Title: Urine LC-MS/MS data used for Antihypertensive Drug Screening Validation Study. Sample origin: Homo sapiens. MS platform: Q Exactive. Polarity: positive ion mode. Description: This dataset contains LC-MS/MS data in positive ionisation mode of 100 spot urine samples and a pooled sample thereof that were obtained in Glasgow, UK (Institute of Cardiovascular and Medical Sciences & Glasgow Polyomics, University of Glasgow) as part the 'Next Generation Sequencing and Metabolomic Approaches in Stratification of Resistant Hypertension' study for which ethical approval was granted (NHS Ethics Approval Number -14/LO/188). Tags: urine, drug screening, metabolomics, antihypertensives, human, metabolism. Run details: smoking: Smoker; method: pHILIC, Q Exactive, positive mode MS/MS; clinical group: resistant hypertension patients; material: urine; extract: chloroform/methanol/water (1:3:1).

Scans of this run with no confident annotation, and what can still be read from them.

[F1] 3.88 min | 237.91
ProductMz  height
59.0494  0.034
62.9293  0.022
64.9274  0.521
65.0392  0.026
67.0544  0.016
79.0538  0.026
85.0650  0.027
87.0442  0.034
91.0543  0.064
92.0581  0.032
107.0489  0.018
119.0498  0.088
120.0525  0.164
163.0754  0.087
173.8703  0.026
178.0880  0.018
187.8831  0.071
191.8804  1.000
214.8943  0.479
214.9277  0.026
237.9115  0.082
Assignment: Likely inorganic or metal-containing ion. (p = 0.80)

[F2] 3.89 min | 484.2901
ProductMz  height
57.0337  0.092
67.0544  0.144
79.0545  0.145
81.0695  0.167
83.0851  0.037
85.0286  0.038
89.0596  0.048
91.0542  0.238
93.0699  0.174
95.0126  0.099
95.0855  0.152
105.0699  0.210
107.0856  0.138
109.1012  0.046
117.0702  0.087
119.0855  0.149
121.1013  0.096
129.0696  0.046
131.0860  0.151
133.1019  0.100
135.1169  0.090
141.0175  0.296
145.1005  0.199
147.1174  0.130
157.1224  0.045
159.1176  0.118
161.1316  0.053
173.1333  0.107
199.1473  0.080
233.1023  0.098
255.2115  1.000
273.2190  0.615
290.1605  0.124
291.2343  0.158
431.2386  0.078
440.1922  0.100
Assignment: Fragments with one fitting formula: 135.1169 C10H15+, 131.0860 C10H11+, 121.1013 C9H13+, 119.0855 C9H11+, 117.0702 C9H9+, 107.0856 C8H11+, 105.0699 C8H9+, 95.0855 C7H11+, 95.0126 C5H3O2+, 93.0699 C7H9+, 91.0542 C7H7+, 81.0695 C6H9+, 79.0545 C6H7+, 67.0544 C5H7+, 57.0337 C3H5O+.

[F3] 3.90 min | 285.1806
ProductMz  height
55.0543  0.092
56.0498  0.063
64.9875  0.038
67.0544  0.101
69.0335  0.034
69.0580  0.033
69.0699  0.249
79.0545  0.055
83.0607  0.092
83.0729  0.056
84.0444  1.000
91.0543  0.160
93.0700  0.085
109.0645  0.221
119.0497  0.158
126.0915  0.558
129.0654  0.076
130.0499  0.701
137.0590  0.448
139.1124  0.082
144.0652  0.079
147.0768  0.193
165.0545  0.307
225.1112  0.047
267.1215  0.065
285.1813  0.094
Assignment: Fragments with one fitting formula: 147.0768 C5H11N2O3+, 144.0652 C6H10NO3+, 130.0499 C5H8NO3+, 129.0654 C5H9N2O2+, 126.0915 C7H12NO+, 109.0645 C7H9O+, 93.0700 C7H9+, 91.0543 C7H7+, 84.0444 C4H6NO+, 83.0607 C4H7N2+, 79.0545 C6H7+, 69.0699 C5H9+, 67.0544 C5H7+, 56.0498 C3H6N+, 55.0543 C4H7+.
